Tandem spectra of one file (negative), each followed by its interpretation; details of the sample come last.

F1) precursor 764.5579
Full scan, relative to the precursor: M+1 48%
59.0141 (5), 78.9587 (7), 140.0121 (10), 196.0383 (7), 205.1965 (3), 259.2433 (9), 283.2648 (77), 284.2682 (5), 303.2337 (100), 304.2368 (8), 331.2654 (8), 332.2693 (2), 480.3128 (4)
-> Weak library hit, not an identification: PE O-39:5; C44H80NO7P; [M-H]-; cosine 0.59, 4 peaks. It comes off at 9.0 min. Energy setting: 28.

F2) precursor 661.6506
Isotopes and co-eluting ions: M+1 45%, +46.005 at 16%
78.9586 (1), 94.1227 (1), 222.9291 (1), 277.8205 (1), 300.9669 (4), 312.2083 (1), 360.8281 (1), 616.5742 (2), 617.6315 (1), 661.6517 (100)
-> Reads as inorganic or metal-containing ion. Confidence 0.65. It comes off at 9.1 min. Energy setting: 28.

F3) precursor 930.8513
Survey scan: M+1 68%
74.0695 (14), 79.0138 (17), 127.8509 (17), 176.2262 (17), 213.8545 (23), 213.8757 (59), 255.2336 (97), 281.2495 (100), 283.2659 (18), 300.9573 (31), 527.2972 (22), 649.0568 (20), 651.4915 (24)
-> Ion formula probably C59H112NO6-. It comes off at 10.2 min. Energy setting: 28.

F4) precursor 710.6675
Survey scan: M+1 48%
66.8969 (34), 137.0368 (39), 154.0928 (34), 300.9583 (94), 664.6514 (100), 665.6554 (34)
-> Ion formula C44H88NO5-; adduct and structure open. A better scan would help confirm this. Much of the strong signal is not assigned to this ion. It comes off at 9.8 min. Energy setting: 28.

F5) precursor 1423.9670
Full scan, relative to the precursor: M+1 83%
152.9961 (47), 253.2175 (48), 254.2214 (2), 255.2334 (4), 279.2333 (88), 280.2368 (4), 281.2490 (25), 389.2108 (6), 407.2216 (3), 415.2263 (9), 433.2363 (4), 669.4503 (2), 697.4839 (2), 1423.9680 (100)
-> Ion formula probably C79H141O17P2-. Confidence 0.72. It comes off at 9.6 min. Energy setting: 28.
Peaks: 152.9961 C3H6O5P-; 253.2175 C16H29O2-; 255.2334 C16H31O2-; 279.2333 C18H31O2-; 281.2490 C18H33O2-; 389.2108 C19H34O6P-; 415.2263 C21H36O6P-; 433.2363 C21H38O7P-; 1423.9680 C79H141O17P2- (precursor)

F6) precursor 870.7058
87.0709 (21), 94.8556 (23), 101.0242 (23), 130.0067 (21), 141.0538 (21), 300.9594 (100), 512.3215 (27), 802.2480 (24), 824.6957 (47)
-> Ion formula probably C50H96NO10-. Much of the strong signal is not assigned to this ion. It comes off at 9.5 min. Energy setting: 28.

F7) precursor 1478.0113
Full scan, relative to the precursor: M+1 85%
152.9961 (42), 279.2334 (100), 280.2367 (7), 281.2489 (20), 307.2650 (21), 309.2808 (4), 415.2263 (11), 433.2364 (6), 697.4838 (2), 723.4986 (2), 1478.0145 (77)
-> Ion formula probably C83H147O17P2-. Class: Glycerophospholipids. Confidence 0.67. It comes off at 9.7 min. Energy setting: 28.
Peaks: 152.9961 C3H6O5P-; 279.2334 C18H31O2-; 281.2489 C18H33O2-; 307.2650 C20H35O2-; 415.2263 C21H36O6P-; 433.2364 C21H38O7P-; 1478.0145 C83H147O17P2- (precursor)

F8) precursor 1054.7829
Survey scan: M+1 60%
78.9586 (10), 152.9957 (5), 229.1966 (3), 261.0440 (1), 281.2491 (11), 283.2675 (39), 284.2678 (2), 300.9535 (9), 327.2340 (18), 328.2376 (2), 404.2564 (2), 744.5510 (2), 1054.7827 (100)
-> Ion formula C63H109NO9P-; adduct and structure open. It comes off at 9.4 min. Energy setting: 28.

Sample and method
Organism: Mus musculus
Acquired on: Thermo Q Exactive HF hybrid Orbitrap
Medium: standard chow diet
Material: liver
Study: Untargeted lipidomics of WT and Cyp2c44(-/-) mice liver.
